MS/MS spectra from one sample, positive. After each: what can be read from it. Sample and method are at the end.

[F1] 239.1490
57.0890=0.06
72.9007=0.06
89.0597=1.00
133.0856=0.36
Tentatively pentaethylene glycol, OCCOCCOCCOCCOCCO (C10H22O6, [M+H]+). Elutes at 0.7 min.
Candidates for C10H22O6 [M+H]+, with the chance of each: pentaethylene glycol, OCCOCCOCCOCCOCCO (0.65); something else (0.35)
Annotated peaks: 89.0597: C4H9O2+; 133.0856: C6H13O3+

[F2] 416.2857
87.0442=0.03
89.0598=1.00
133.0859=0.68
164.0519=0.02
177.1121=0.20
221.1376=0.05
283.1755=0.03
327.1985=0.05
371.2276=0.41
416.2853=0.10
Likely formula C18H38O9 ([M+NH4]+, ion C18H42NO9+). Class: Organooxygen compounds. Elutes at 2.3 min.
Candidates for C18H38O9 [M+NH4]+, with the chance of each: 3,6,9,12,15,18,21,24-octaoxahexacosan-1-ol, CCOCCOCCOCCOCCOCCOCCOCCOCCO (0.41); something else (0.59)
Annotated peaks: 89.0598: C4H9O2+; 133.0859: C6H13O3+; 177.1121: C8H17O4+; 221.1376: C10H21O5+; 371.2276: C16H35O9+ (C2H7N lost); 416.2853: C18H42NO9+ precursor

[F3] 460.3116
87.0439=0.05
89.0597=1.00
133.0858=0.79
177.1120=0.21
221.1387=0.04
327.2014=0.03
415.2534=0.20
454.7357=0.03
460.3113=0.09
Tentatively PEG-10EO, CCOCCOCCOCCOCCOCCOCCOCCOCCOCCO (C20H42O10, [M+NH4]+). Class: Organooxygen compounds. Elutes at 2.4 min.
Candidates for C20H42O10 [M+NH4]+, with the chance of each: PEG-10EO, CCOCCOCCOCCOCCOCCOCCOCCOCCOCCO (0.54); something else (0.46)
Annotated peaks: 87.0439: C4H7O2+; 89.0597: C4H9O2+; 133.0858: C6H13O3+; 177.1120: C8H17O4+; 415.2534: C18H39O10+ (C2H7N lost); 460.3113: C20H46NO10+ precursor

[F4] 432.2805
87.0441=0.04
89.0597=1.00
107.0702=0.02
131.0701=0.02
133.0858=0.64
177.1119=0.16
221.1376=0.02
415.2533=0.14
[M+NH4]+ of C18H38O10, probably Nonaethylene glycol, OCCOCCOCCOCCOCCOCCOCCOCCOCCO. Class: Organooxygen compounds. Elutes at 2.4 min.
Candidates for C18H38O10 [M+NH4]+, with the chance of each: Nonaethylene glycol, OCCOCCOCCOCCOCCOCCOCCOCCOCCO (0.88); something else (0.12)
Annotated peaks: 87.0441: C4H7O2+; 89.0597: C4H9O2+; 133.0858: C6H13O3+; 177.1119: C8H17O4+; 415.2533: C18H39O10+ (NH3 lost)

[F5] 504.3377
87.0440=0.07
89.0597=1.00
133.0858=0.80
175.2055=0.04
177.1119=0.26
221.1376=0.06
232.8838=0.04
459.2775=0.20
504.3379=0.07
Tentatively CCOCCOCCOCCOCCOCCOCCOCCOCCOCCOCCO (C22H46O11, [M+NH4]+). Class: Organooxygen compounds. Elutes at 2.6 min.
Candidates for C22H46O11 [M+NH4]+, with the chance of each: CCOCCOCCOCCOCCOCCOCCOCCOCCOCCOCCO (0.64); OCCOCCOCCOCCOCCCCOCCOCCOCCOCCOCCO (0.03); something else (0.33)
Annotated peaks: 87.0440: C4H7O2+; 89.0597: C4H9O2+; 133.0858: C6H13O3+; 177.1119: C8H17O4+; 221.1376: C10H21O5+; 504.3379: C22H50NO11+ precursor

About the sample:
MS platform: Q Exactive
Material: drug tablet or capsule
Extract: methanol-water (1:1)
Treatment: Amoxicillin
Method: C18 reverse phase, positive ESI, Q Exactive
Drug class: beta-lactam
Title: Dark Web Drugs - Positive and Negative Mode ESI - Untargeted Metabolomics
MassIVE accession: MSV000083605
